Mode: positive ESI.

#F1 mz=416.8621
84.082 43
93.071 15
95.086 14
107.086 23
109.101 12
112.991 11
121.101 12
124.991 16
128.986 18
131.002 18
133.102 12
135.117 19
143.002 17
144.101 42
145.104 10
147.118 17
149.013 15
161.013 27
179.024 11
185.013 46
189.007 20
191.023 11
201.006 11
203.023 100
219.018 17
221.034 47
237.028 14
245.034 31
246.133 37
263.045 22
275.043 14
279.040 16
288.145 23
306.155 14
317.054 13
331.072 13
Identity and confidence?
Small ions: 147.118 C11H15+, 135.117 C10H15+, 133.102 C10H13+, 121.101 C9H13+, 109.101 C8H13+, 107.086 C8H11+, 95.086 C7H11+, 93.071 C7H9+. Formula: undetermined. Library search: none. RT = 287 s

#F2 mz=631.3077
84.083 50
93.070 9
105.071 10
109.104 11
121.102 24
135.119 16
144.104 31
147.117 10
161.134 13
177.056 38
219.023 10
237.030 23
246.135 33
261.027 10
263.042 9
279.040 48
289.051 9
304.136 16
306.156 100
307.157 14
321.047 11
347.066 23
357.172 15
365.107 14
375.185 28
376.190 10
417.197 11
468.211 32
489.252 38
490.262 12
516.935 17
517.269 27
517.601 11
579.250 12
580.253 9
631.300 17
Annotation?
Small ions: 147.117 C11H15+, 121.102 C9H13+, 93.070 C7H9+. Formula: undetermined. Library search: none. RT = 317 s

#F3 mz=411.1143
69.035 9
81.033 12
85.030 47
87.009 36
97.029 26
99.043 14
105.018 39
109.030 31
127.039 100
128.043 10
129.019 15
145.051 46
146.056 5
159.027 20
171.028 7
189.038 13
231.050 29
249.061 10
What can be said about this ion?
Mass differences fit C6H10O5 to 249.061, C12H20O10 to 87.009. Small ions: 145.051 C7H5N4+, 129.019 C5H5O4+, 105.018 C3H5O4+, 97.029 C5H5O2+, 81.033 C5H5O+. Formula: undetermined. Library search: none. RT = 302 s

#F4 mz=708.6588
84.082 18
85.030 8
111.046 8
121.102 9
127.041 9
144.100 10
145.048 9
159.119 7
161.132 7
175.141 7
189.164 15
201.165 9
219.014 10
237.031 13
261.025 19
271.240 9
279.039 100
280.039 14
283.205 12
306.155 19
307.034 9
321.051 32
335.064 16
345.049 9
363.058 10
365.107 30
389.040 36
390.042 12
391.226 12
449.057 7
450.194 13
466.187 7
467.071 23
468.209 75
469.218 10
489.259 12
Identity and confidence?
Formula: undetermined. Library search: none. RT = 323 s

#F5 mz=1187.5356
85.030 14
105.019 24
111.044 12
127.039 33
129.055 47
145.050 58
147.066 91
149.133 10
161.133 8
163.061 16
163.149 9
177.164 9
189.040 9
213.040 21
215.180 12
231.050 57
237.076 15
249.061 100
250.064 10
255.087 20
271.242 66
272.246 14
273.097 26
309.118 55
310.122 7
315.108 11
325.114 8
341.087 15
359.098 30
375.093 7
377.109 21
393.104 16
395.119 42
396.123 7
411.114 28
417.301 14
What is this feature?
Small ions: 163.149 C12H19+, 163.061 C6H11O5+, 161.133 C12H17+, 149.133 C11H17+, 147.066 C6H11O4+, 129.055 C6H9O3+, 127.039 C6H7O3+, 111.044 C6H7O2+, 105.019 C3H5O4+. Formula: undetermined. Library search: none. RT = 292 s

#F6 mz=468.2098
82.066 1
84.082 32 C5H10N+
85.028 1
85.086 2
97.028 1
99.043 1
126.094 1
127.039 1
129.052 1
142.086 1
144.102 35 C7H14NO2+
145.048 1
145.105 4
177.056 2 C10H9O3+
186.113 1
228.122 1
246.131 1
252.120 1
270.134 2 C13H20NO5+
271.140 1
288.146 5
289.148 1
306.156 7 C13H24NO7+
307.157 1
414.175 1
432.190 4
433.195 1
450.199 21 C19H32NO11+
451.203 5
452.202 1
468.209 100 C19H34NO12+ precursor
What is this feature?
Best ion formula, uncertain: C19H34NO12+. Confidence 0.60. RT = 319 s

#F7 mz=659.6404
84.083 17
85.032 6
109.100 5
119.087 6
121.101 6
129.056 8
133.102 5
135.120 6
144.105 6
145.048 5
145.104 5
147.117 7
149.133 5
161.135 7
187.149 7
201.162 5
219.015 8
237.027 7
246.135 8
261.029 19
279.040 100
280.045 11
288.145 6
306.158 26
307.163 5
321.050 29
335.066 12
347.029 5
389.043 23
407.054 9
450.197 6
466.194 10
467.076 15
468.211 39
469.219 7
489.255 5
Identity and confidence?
Small ions: 147.117 C11H15+, 121.101 C9H13+. Formula: undetermined. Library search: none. RT = 318 s

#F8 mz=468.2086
82.066 1
84.082 43 C5H10N+
85.030 1
85.085 3
97.030 1
99.046 1
127.040 2 C6H7O3+
129.055 1
142.088 1
144.102 25 C7H14NO2+
145.049 1
145.106 2
147.064 1
149.128 1
203.182 1
246.131 1
252.123 1
270.134 3 C13H20NO5+
288.143 7
289.147 1
303.227 1
306.155 5 C13H24NO7+
307.158 1
414.178 1
432.188 5 C19H30NO10+
433.190 1
450.197 25 C19H32NO11+
451.200 6
452.201 1
468.208 100 C19H34NO12+ precursor
Best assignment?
Best ion formula, uncertain: C19H34NO12+. Confidence 0.60. RT = 288 s

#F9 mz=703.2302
83.052 10
85.030 34 C4H5O2+
105.018 27 C3H5O4+
109.030 11
111.044 34 C6H7O2+
127.039 100 C6H7O3+
129.055 43 C6H9O3+
145.049 51 C6H9O4+
147.066 39 C6H11O4+
153.056 22 C8H9O3+
157.047 6
159.028 9
171.029 6 C7H7O5+
171.066 17 C8H11O4+
177.054 9
181.050 6 C9H9O4+
183.064 7
189.040 23 C7H9O6+
201.076 13 C9H13O5+
213.040 24 C9H9O6+
213.077 8
231.050 64 C9H11O7+
232.055 6
237.079 20
239.093 46 C12H15O5+
249.061 38 C9H13O8+
255.087 20 C12H15O6+
257.101 21
273.060 12 C11H13O8+
275.111 20
293.125 27 C12H21O8+
315.107 9 C14H19O8+
341.087 13 C15H17O9+
359.098 18 C15H19O10+
360.102 6
377.112 7
What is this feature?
Best ion formula, uncertain: C27H43O21+. Class: Organooxygen compounds. Confidence 0.74. RT = 303 s

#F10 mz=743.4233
71.050 15 C4H7O+
85.029 30 C4H5O2+
107.087 22
109.101 28 C8H13+
111.045 21 C6H7O2+
119.085 13
121.101 17 C9H13+
129.056 93 C6H9O3+
135.117 25 C10H15+
145.100 20
147.065 46 C6H11O4+
147.116 17
149.134 48 C11H17+
153.055 16 C8H9O3+
159.117 21 C12H15+
161.133 22 C12H17+
163.148 26 C12H19+
173.135 18
175.148 14 C13H19+
187.147 17
189.165 20 C14H21+
201.164 26 C15H21+
203.180 12 C15H23+
213.164 17 C16H21+
215.182 18
239.090 22
257.104 15
269.226 28 C20H29+
271.242 100 C20H31+
272.247 28
275.113 17 C12H19O7+
289.254 19
293.123 14 C12H21O8+
381.282 21
399.293 24
417.303 46
What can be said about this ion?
Ion C38H63O14+, likely [M+H]+ of C38H62O14; structure open. Confidence 0.76. RT = 299 s

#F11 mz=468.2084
84.082 30 C5H10N+
85.030 2
85.085 3
97.030 1
127.040 1
129.056 1 C6H9O3+
142.087 1
144.102 18 C7H14NO2+
145.050 1 C6H9O4+
145.105 2
147.064 1
186.113 1
246.134 1
270.135 2 C13H20NO5+
288.144 5 C13H22NO6+
289.147 1
306.154 4 C13H24NO7+
307.159 1
414.178 1
432.188 4 C19H30NO10+
433.192 1
450.198 25 C19H32NO11+
451.201 6
452.206 1
468.208 100 C19H34NO12+ precursor
What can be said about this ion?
Best ion formula, uncertain: C19H34NO12+. Confidence 0.60. RT = 287 s

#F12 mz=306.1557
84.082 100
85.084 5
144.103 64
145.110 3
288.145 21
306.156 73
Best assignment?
Mass differences fit H2O to 288.145, C6H10O5 to 144.103. Small ions: 144.103 C7H14NO2+. Formula: undetermined. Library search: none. RT = 324 s

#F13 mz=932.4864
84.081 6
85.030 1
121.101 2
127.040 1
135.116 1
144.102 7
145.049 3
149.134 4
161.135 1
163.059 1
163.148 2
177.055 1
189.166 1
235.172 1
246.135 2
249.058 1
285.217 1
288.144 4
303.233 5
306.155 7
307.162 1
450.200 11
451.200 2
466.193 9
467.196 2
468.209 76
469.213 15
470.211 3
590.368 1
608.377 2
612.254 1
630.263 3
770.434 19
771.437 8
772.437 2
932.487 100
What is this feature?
Mass differences fit C6H10O5 to 770.434. Small ions: 84.081 C5H10N+. Formula: undetermined. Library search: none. RT = 292 s

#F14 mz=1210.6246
84.082 3 C5H10N+
85.029 1
129.055 4 C6H9O3+
135.117 1
144.102 3 C7H14NO2+
147.065 3 C6H11O4+
215.180 1
271.241 2
306.155 4 C13H24NO7+
450.198 12 C19H32NO11+
451.202 2
466.193 9 C19H32NO12+
467.195 2
468.208 77 C19H34NO12+
469.212 14
470.214 3
596.257 1
614.267 3
756.454 2
1064.563 2
1065.568 1
1210.625 100 C57H96NO26+ precursor
Identity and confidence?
Best ion formula, uncertain: C57H96NO26+. Confidence 0.54. RT = 289 s

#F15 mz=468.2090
82.065 1
84.082 33 C5H10N+
85.030 1
85.085 1
87.045 1
127.039 2 C6H7O3+
142.084 1
144.102 27 C7H14NO2+
145.051 1
145.106 3
186.111 1
246.132 1
252.123 1
270.137 2
288.146 6
289.151 1
306.154 6 C13H24NO7+
307.152 1
414.170 1
432.189 4 C19H30NO10+
433.191 1
450.120 1
450.199 25 C19H32NO11+
451.201 7
452.204 1
468.209 100 C19H34NO12+ precursor
Best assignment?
Best ion formula, uncertain: C19H34NO12+. Confidence 0.60. RT = 321 s

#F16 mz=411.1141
69.034 9 C4H5O+
81.035 5
85.030 42 C4H5O2+
87.009 34 C3H3O3+
97.028 18 C5H5O2+
99.043 9
105.019 33 C3H5O4+
109.029 27 C6H5O2+
127.039 100 C6H7O3+
128.040 5
129.018 4 C5H5O4+
145.049 29 C6H9O4+
147.028 4
159.030 25 C6H7O5+
169.052 4
171.026 5
189.039 17
213.038 7
231.051 31
249.063 9
What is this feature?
Best ion formula, uncertain: C15H23O13+. Confidence 0.80. RT = 295 s.
Possible structures for C15H24O14 [M+H-H2O]+ (probability): 11% O=C(O)CC(=O)OCC1OC(OC2C(CO)OC(O)C(O)C2O)C(O)C(O)C1O (in silico); 6% O=C(O)CC(=O)OCC1OC(OCC2OC(O)C(O)C(O)C2O)C(O)C(O)C1O (in silico); 83% something else

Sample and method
Source given for the study: food metagenome
Mass spectrometer: maXis
Preparation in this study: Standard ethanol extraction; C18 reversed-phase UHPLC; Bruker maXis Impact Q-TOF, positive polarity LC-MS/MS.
Material: mini orange bell pepper
Extract: ethanol
Method: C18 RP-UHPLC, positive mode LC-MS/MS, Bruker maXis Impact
Dataset: GFOP - Food - Plate2 fruit vegetable
